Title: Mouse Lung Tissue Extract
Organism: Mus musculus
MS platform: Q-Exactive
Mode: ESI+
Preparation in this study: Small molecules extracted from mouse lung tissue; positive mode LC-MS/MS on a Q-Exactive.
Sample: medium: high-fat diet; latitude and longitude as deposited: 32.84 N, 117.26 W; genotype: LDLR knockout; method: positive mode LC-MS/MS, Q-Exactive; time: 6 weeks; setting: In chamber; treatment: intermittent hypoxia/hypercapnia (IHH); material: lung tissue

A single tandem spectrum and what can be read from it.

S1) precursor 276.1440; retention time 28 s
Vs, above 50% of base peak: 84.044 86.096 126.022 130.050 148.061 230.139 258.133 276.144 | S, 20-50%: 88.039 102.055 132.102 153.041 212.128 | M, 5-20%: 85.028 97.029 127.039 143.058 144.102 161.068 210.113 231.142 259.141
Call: Best ion formula, uncertain: C12H22NO6+.
Peak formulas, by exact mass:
  276.144: C12H22NO6+ (precursor)
  258.133: C12H20NO5+ loss of H2O
  230.139: C11H20NO4+ loss of CH2O2
  212.128: C11H18NO3+ loss of CH2O2 + H2O
  210.113: C11H16NO3+ loss of CH6O3
  148.061: C5H10NO4+ loss of C7H12O2
  144.102: C7H14NO2+ loss of C5H8O4
  132.102: C6H14NO2+ loss of C6H8O4
  130.050: C5H8NO3+ loss of C7H14O3
  127.039: C6H7O3+ loss of C6H15NO3
  102.055: C4H8NO2+ loss of C8H14O4
  97.029: C5H5O2+ loss of C7H17NO4
  88.039: C3H6NO2+ loss of C9H16O4
  86.096: C5H12N+ loss of C7H10O6
  85.028: C4H5O2+ loss of C8H17NO4
  84.044: C4H6NO+ loss of C8H16O5
